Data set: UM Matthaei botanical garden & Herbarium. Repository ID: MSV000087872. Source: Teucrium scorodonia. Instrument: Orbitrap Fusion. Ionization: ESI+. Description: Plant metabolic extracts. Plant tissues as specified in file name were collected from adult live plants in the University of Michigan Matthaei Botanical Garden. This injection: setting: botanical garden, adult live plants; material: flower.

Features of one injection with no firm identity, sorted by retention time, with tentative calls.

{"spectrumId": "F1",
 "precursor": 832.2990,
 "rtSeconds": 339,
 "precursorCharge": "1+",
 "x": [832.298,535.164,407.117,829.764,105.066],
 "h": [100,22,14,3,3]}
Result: Tentative composition C38H51NNaO18+.
Structure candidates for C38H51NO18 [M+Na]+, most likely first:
- COc1ccc(C=CC(=O)NCCc2ccc(OC3OC(C)C(OC(C)=O)C(OC4OC(CO)C(O)C(O)C4O)C3OC3OC(CO)C(O)C(O)C3O)cc2)cc1 40%
- none of these 60%

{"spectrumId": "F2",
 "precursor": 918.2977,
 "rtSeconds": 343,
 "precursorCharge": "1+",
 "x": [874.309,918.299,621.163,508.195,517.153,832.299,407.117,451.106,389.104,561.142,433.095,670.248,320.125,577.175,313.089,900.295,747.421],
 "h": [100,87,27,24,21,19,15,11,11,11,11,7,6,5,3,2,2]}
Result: Ion C41H53NNaO21+, likely [M+Na]+ of C41H53NO21; structure open.
Peak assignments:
- 320.125: C18H19NNaO3+
- 389.104: C23H17O6+
- 433.095: C15H22NaO13+
- 451.106: C15H24NaO14+
- 517.153: C20H30NaO14+
- 561.142: C21H30NaO16+
- 621.163: C23H34NaO18+
- 832.299: C38H51NNaO18+ loss of C3H2O3
- 874.309: C40H53NNaO19+ loss of CO2
- 918.299: precursor

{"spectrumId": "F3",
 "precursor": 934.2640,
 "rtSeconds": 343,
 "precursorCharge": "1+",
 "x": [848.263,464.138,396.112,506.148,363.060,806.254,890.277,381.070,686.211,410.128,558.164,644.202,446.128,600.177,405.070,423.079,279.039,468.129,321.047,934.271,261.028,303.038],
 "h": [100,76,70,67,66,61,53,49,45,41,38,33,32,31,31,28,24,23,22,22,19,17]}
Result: Precursor loses CO2 to 890.277, C3H2O3 to 848.263. No formula scored well. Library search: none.

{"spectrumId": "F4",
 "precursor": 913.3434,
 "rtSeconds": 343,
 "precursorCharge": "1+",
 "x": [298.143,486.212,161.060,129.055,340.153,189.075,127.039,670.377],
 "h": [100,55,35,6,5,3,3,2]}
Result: Ion C41H57N2O21+, likely [M+NH4]+ of C41H53NO21; structure open. This ion alone may not settle the call.
Peak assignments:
- 129.055: C6H9O3+
- 161.060: C10H9O2+
- 298.143: C18H20NO3+
- 340.153: C20H22NO4+
- 486.212: C26H32NO8+

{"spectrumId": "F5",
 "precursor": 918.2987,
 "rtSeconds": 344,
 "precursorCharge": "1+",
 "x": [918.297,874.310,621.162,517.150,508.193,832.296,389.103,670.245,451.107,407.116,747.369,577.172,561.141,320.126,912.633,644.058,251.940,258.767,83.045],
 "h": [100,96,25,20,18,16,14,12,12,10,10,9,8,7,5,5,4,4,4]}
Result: Ion C41H53NNaO21+, likely [M+Na]+ of C41H53NO21; structure open.
Peak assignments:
- 320.126: C18H19NNaO3+
- 389.103: C23H17O6+
- 407.116: C14H24NaO12+
- 561.141: C21H30NaO16+
- 621.162: C23H34NaO18+
- 874.310: C40H53NNaO19+ loss of CO2
- 918.297: precursor

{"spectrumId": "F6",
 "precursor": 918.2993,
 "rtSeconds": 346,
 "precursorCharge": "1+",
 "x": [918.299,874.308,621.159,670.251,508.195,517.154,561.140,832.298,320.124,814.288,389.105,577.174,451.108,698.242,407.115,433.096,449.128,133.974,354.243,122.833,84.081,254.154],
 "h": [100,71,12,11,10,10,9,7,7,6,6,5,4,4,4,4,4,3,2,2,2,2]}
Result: Ion C41H53NNaO21+, likely [M+Na]+ of C41H53NO21; structure open.
Peak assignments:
- 389.105: C14H22NaO11+
- 621.159: C30H30NaO13+
- 874.308: C40H53NNaO19+ loss of CO2
- 918.299: precursor

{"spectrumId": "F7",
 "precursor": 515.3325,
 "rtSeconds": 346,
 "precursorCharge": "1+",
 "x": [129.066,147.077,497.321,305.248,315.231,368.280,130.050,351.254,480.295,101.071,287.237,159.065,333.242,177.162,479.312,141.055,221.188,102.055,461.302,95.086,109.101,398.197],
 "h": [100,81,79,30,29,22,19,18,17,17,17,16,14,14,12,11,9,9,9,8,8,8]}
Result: Ion C26H47N2O8+, likely [M+H]+ of C26H46N2O8; structure open.
Peak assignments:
- 95.086: C7H11+
- 101.071: C4H9N2O+
- 102.055: C4H8NO2+
- 109.101: C8H13+
- 129.066: C5H9N2O2+
- 130.050: C5H8NO3+
- 141.055: C7H9O3+
- 147.077: C5H11N2O3+
- 159.065: C7H11O4+
- 287.237: C20H31O+
- 305.248: C20H33O2+
- 333.242: C21H33O3+
- 351.254: C21H35O4+
- 368.280: C21H38NO4+
- 461.302: C26H41N2O5+ loss of 3 H2O
- 479.312: C26H43N2O6+ loss of 2 H2O
- 480.295: C26H42NO7+ loss of H2O + NH3
- 497.321: C26H45N2O7+ loss of H2O

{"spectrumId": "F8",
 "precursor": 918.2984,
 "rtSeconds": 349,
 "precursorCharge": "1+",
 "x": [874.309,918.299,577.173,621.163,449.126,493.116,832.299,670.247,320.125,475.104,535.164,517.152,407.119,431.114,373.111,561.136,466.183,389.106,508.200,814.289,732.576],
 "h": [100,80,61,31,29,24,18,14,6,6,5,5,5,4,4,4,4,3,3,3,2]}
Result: Ion C41H53NNaO21+, likely [M+Na]+ of C41H53NO21; structure open.
Peak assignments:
- 320.125: C18H19NNaO3+
- 373.111: C14H22NaO10+
- 407.119: C16H23O12+
- 449.126: C16H26NaO13+
- 621.163: C23H34NaO18+
- 832.299: C38H51NNaO18+ loss of C3H2O3
- 874.309: C40H53NNaO19+ loss of CO2
- 918.299: precursor

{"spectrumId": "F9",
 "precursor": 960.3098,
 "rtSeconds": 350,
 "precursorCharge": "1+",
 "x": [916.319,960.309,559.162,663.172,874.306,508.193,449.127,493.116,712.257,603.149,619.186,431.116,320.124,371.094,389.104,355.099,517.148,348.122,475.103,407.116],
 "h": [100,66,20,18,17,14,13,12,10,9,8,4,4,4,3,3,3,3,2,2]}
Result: Ion C43H55NNaO22+, likely [M+Na]+ of C43H55NO22; structure open. Class: Organooxygen compounds.
Peak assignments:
- 431.116: C16H24NaO12+
- 449.127: C16H26NaO13+
- 493.116: C17H26NaO15+
- 603.149: C30H28NaO12+
- 916.319: C42H55NNaO20+ loss of CO2
- 960.309: precursor

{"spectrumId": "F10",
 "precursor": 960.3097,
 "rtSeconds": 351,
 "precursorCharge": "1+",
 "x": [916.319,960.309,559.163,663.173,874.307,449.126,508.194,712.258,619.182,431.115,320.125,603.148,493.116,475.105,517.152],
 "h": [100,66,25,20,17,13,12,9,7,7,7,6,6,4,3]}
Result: Ion C43H55NNaO22+, likely [M+Na]+ of C43H55NO22; structure open.
Peak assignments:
- 320.125: C18H19NNaO3+
- 493.116: C17H26NaO15+
- 603.148: C30H28NaO12+
- 663.173: C25H36NaO19+
- 916.319: C42H55NNaO20+ loss of CO2
- 960.309: precursor

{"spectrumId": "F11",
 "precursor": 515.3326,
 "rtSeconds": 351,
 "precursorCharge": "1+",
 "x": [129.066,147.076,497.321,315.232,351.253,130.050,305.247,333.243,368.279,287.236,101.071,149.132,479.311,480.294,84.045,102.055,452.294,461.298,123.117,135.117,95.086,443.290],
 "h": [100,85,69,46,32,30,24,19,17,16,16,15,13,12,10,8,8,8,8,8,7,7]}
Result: Ion C26H47N2O8+, likely [M+H]+ of C26H46N2O8; structure open.
Peak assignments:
- 84.045: C4H6NO+
- 95.086: C7H11+
- 101.071: C4H9N2O+
- 102.055: C4H8NO2+
- 123.117: C9H15+
- 129.066: C5H9N2O2+
- 130.050: C5H8NO3+
- 135.117: C10H15+
- 147.076: C5H11N2O3+
- 149.132: C11H17+
- 305.247: C20H33O2+
- 333.243: C21H33O3+
- 351.253: C21H35O4+
- 368.279: C21H38NO4+
- 443.290: C26H39N2O4+ loss of H8O4
- 479.311: C26H43N2O6+ loss of 2 H2O
- 480.294: C26H42NO7+ loss of H2O + NH3
- 497.321: C26H45N2O7+ loss of H2O

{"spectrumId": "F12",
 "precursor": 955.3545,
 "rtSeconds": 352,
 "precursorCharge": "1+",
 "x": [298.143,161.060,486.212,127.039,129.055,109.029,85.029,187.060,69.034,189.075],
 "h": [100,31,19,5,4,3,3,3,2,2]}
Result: Ion C43H59N2O22+, likely [M+NH4]+ of C43H55NO22; structure open. Class: Organooxygen compounds. This ion alone may not settle the call.
Peak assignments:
- 127.039: C6H7O3+
- 161.060: C10H9O2+
- 298.143: C18H20NO3+
- 486.212: C26H32NO8+

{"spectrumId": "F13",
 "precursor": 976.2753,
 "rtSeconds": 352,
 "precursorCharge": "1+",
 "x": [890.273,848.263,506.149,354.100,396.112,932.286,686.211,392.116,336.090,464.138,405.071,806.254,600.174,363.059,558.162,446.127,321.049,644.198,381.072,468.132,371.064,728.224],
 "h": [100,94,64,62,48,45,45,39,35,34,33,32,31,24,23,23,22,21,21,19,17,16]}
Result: Precursor loses CO2 to 932.286, C3H2O3 to 890.273. No formula scored well. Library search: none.

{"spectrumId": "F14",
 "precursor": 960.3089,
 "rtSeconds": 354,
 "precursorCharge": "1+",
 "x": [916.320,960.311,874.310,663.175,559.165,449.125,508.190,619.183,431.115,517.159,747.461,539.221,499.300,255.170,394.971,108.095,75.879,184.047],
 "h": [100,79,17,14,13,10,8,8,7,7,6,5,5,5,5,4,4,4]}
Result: Ion C43H55NNaO22+, likely [M+Na]+ of C43H55NO22; structure open. Class: Organooxygen compounds.
Peak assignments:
- 431.115: C16H24NaO12+
- 539.221: C19H39O17+
- 874.310: C40H53NNaO19+ loss of C3H2O3
- 916.320: C42H55NNaO20+ loss of CO2
- 960.311: precursor

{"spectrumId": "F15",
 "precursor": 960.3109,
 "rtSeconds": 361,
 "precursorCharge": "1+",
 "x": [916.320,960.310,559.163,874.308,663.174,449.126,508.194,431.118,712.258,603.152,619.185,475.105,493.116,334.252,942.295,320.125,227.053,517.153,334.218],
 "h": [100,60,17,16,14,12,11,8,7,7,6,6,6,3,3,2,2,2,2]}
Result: Ion C43H55NNaO22+, likely [M+Na]+ of C43H55NO22; structure open.
Peak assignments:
- 603.152: C23H32NaO17+
- 916.320: C42H55NNaO20+ loss of CO2
- 960.310: precursor

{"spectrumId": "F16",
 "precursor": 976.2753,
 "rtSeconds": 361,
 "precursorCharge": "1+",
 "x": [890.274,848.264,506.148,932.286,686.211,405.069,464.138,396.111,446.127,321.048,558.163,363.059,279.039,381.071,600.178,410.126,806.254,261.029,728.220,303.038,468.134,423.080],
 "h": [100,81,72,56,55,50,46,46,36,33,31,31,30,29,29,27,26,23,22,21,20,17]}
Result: Precursor loses CO2 to 932.286, C3H2O3 to 890.274. No formula scored well. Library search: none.

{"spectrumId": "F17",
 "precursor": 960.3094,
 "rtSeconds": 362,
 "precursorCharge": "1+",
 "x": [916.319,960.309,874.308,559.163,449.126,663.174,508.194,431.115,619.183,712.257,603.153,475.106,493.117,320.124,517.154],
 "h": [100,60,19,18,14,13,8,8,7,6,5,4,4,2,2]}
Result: Ion C43H55NNaO22+, likely [M+Na]+ of C43H55NO22; structure open. Class: Organooxygen compounds.
Peak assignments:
- 475.106: C17H24NaO14+
- 508.194: C26H31NNaO8+
- 663.174: C25H36NaO19+
- 916.319: C42H55NNaO20+ loss of CO2
- 960.309: precursor

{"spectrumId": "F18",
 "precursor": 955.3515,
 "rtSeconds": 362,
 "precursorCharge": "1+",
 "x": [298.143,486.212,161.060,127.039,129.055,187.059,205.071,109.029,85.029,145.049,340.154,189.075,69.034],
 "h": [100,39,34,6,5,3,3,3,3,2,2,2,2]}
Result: Ion C43H59N2O22+, likely [M+NH4]+ of C43H55NO22; structure open. This ion alone may not settle the call.
Peak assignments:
- 127.039: C6H7O3+
- 129.055: C6H9O3+
- 161.060: C10H9O2+
- 298.143: C18H20NO3+
- 486.212: C26H32NO8+

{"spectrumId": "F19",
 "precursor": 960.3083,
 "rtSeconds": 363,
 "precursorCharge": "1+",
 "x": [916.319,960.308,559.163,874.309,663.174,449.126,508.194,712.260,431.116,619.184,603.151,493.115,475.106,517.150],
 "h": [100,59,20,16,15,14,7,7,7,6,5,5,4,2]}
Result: Ion C43H55NNaO22+, likely [M+Na]+ of C43H55NO22; structure open.
Peak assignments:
- 431.116: C16H24NaO12+
- 475.106: C17H24NaO14+
- 603.151: C23H32NaO17+
- 874.309: C40H53NNaO19+ loss of C3H2O3
- 916.319: C42H55NNaO20+ loss of CO2
- 960.308: precursor

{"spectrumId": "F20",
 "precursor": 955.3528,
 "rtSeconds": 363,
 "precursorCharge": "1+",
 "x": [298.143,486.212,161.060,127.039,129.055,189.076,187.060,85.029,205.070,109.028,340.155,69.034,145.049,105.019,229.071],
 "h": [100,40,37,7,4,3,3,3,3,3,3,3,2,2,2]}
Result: Ion C43H59N2O22+, likely [M+NH4]+ of C43H55NO22; structure open. Class: Organooxygen compounds. This ion alone may not settle the call.
Peak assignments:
- 127.039: C6H7O3+
- 129.055: C6H9O3+
- 161.060: C10H9O2+
- 298.143: C18H20NO3+
- 486.212: C26H32NO8+

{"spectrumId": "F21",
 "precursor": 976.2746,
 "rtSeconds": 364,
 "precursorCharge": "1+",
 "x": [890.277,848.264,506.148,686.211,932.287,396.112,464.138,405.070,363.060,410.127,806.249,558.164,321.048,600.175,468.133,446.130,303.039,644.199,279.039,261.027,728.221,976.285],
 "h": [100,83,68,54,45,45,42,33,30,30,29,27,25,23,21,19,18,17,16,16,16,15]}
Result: Precursor loses CO2 to 932.287, C3H2O3 to 890.277. No formula scored well. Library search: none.

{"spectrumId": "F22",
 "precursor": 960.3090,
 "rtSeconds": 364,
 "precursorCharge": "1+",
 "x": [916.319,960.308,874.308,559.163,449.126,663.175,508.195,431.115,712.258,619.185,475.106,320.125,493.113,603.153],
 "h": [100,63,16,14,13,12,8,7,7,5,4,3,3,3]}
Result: Ion C43H55NNaO22+, likely [M+Na]+ of C43H55NO22; structure open. Class: Organooxygen compounds.
Peak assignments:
- 916.319: C42H55NNaO20+ loss of CO2
- 960.308: precursor
